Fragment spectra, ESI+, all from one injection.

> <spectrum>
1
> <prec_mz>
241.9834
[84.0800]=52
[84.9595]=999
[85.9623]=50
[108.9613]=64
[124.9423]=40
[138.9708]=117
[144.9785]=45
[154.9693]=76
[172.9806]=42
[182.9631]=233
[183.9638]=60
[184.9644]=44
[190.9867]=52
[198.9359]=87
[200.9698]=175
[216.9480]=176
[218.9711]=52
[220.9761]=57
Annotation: Reads as inorganic or metal-containing ion. Estimated probability 0.80. Retention 0.7 min.

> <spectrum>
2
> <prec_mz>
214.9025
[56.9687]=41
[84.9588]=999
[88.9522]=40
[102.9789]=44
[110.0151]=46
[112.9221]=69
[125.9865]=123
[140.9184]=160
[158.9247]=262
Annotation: Reads as inorganic or metal-containing ion. Estimated probability 0.80. Retention 0.7 min.

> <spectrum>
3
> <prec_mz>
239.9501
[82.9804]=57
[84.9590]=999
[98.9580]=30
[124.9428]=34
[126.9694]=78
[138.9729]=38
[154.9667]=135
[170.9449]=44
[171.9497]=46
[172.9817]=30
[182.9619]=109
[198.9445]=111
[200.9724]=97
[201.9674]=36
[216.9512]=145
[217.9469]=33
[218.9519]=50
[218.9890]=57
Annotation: Reads as inorganic or metal-containing ion. Estimated probability 0.80. Retention 0.7 min.

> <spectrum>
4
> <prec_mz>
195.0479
[77.0375]=318 = C6H5+
[78.0447]=56
[79.0569]=78
[81.0669]=108
[91.0528]=328 = C7H7+
[93.0700]=355 = C7H9+
[103.0544]=148 = C8H7+
[105.0450]=63
[105.0703]=48 = C8H9+
[105.0947]=51
[107.0511]=41
[121.0646]=999 = C8H9O+
[131.0469]=63
[132.0514]=28
[134.0320]=34
[149.0582]=160 = C9H9O2+
[150.0620]=33
[159.0457]=35
Annotation: Tentative composition C10H11O2S+. Estimated probability 0.53. Retention 1.2 min.

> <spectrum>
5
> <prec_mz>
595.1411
[85.0257]=50
[129.0525]=71
[287.0553]=999 = C15H11O6+
[288.0543]=145
[449.1062]=446
[450.1088]=82
Annotation: C30H27O13+; most likely C30H26O13 as [M+H]+. No structure assigned. Class: Flavonoids. Estimated probability 0.73. Retention 5.8 min.
Candidates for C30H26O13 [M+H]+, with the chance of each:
  10% Tiliroside, O=C(C=Cc1ccc(O)cc1)OCC1OC(Oc2c(-c3ccc(O)cc3)oc3cc(O)cc(O)c3c2=O)C(O)C(O)C1O
  5% buddlenoid A, O=C(C=Cc1ccc(O)cc1)OCC1OC(Oc2cc(O)c3c(=O)c(O)c(-c4ccc(O)cc4)oc3c2)C(O)C(O)C1O
  4% O=C(C=Cc1ccc(O)cc1)OCC1OC(Oc2cc3c(O)cc(=O)cc-3oc2-c2ccc(O)c(O)c2)C(O)C(O)C1O
  3% 7-O-(4-Hydroxycinnamoyl) astragalin, O=C(C=Cc1ccc(O)cc1)Oc1cc(O)c2c(=O)c(OC3OC(CO)C(O)C(O)C3O)c(-c3ccc(O)cc3)oc2c1
  78% something else

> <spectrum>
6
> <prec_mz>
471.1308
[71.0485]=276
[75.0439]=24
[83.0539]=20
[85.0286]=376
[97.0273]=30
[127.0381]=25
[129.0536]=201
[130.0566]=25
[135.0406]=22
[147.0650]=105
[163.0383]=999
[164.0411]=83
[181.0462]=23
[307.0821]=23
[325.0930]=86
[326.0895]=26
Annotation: Reads as metal adduct ion. Estimated probability 0.58. Retention 5.9 min.

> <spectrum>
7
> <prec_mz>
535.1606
[77.0408]=28
[133.0647]=31
[177.0553]=999 = C10H9O3+
[178.0563]=127
[179.0677]=100
[195.0687]=31
[249.0409]=27
[321.0957]=76 = C16H17O7+
[339.0998]=161
[340.0992]=51
[355.2688]=27
Annotation: C22H31O15+; most likely C22H30O15 as [M+H]+. No structure assigned. Estimated probability 0.83. Retention 6.6 min.
Candidates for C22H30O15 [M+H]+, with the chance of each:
  13% COc1ccc(C=CC(=O)OCC2OC(OCC(O)C(O)C(O)C(O)C(=O)O)C(O)C(O)C2O)cc1O (in silico)
  87% something else

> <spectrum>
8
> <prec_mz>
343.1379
[77.0381]=82 = C6H5+
[79.0557]=178 = C6H7+
[93.0691]=698 = C7H9+
[103.0541]=62 = C8H7+
[105.0731]=103
[107.0472]=86 = C7H7O+
[121.0647]=82 = C8H9O+
[121.0998]=409 = C9H13+
[122.1030]=53
[131.0505]=158 = C9H7O+
[149.0952]=999 = C10H13O+
[150.0997]=146
[159.0424]=237 = C10H7O2+
[167.1059]=122 = C10H15O2+
[175.0410]=54
[177.0540]=868 = C10H9O3+
[178.0571]=119
[325.1649]=51
Annotation: Tentative composition C16H23O8+. Estimated probability 0.71. Retention 7.3 min.

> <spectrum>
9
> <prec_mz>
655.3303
[95.0859]=123 = C7H11+
[137.1537]=83
[203.1080]=92 = C13H15O2+
[229.1245]=169 = C15H17O2+
[235.0927]=95
[239.1839]=82
[257.1205]=143 = C9H21O8+
[263.1260]=130 = C15H19O4+
[285.1838]=920 = C19H25O2+
[286.1926]=343
[295.1652]=216
[313.1782]=999 = C20H25O3+
[314.1877]=226
[315.1774]=95
[331.1902]=256 = C20H27O4+
[332.1961]=80
[349.1989]=261 = C20H29O5+
[350.2024]=100
Annotation: Tentative composition C33H51O13+. Estimated probability 0.54. Retention 8.8 min.

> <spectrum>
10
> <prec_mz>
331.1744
[69.0698]=539 = C5H9+
[81.0702]=259 = C6H9+
[95.0847]=230 = C7H11+
[105.0696]=228 = C8H9+
[109.1017]=322 = C8H13+
[117.0681]=255 = C9H9+
[129.0693]=321 = C10H9+
[131.0851]=331 = C10H11+
[143.0829]=321
[169.0992]=229 = C13H13+
[171.1177]=242 = C13H15+
[183.1152]=708 = C14H15+
[215.1087]=296 = C14H15O2+
[229.1222]=999 = C15H17O2+
[239.1780]=314
[257.1169]=562
[285.1843]=564
[313.1797]=455
Annotation: Tentative composition C16H27O7+. The call may need more than this one scan. Estimated probability 0.60. Retention 9.0 min.

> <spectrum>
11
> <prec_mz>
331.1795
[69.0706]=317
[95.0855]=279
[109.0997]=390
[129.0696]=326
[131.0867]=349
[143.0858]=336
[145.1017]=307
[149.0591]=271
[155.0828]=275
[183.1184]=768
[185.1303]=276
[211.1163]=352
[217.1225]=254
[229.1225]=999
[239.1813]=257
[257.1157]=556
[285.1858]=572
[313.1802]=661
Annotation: Likely calcium adduct ion: CaC18H29NO2+. Estimated probability 0.50. Retention 9.0 min.

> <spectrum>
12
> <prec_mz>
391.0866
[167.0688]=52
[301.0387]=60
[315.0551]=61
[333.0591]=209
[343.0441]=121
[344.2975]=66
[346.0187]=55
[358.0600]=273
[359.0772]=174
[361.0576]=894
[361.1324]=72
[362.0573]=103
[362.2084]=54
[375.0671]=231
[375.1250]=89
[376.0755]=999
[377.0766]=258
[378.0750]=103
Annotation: Reads as metal adduct ion. Estimated probability 0.60. Retention 10.7 min.

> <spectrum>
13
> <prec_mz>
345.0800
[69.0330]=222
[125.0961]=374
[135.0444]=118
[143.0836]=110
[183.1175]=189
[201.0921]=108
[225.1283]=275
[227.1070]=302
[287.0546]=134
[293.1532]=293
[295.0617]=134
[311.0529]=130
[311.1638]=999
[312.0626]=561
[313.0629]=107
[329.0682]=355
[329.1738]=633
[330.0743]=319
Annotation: Reads as metal adduct ion. Estimated probability 0.55. Retention 11.4 min.

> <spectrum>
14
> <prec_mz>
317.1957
[69.0711]=191 = C5H9+
[79.0542]=379 = C6H7+
[81.0692]=312 = C6H9+
[83.0854]=174 = C6H11+
[91.0538]=469 = C7H7+
[93.0687]=338 = C7H9+
[95.0855]=304 = C7H11+
[105.0696]=999 = C8H9+
[106.0725]=181
[107.0478]=719 = C7H7O+
[107.0836]=507 = C8H11+
[109.1012]=292 = C8H13+
[117.0689]=273 = C9H9+
[119.0830]=377
[131.0833]=405
[133.1010]=252 = C10H13+
[145.1003]=639 = C11H13+
[147.1163]=354 = C11H15+
Annotation: Tentative composition C16H29O6+. Estimated probability 0.80. Retention 12.9 min.

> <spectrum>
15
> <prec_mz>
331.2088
[69.0696]=214 = C5H9+
[79.0543]=168 = C6H7+
[81.0680]=162 = C6H9+
[83.0826]=174
[91.0524]=362 = C7H7+
[93.0701]=154 = C7H9+
[95.0848]=169 = C7H11+
[105.0696]=999 = C8H9+
[107.0498]=367 = C7H7O+
[107.0860]=150 = C8H11+
[109.0998]=319 = C8H13+
[117.0698]=307 = C9H9+
[119.0847]=171 = C9H11+
[129.0698]=218 = C10H9+
[131.0854]=367 = C10H11+
[133.1030]=155
[145.1019]=394 = C11H13+
[147.1181]=281 = C11H15+
Annotation: Tentative composition C17H31O6+. The call may need more than this one scan. Estimated probability 0.57. Retention 15.2 min.

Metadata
Source: Eremophila platycalyx
MS platform: micrOTOF-Q II
Phylogenetic clade: h11
Setting: eremean
Material: leaf extract
Dataset: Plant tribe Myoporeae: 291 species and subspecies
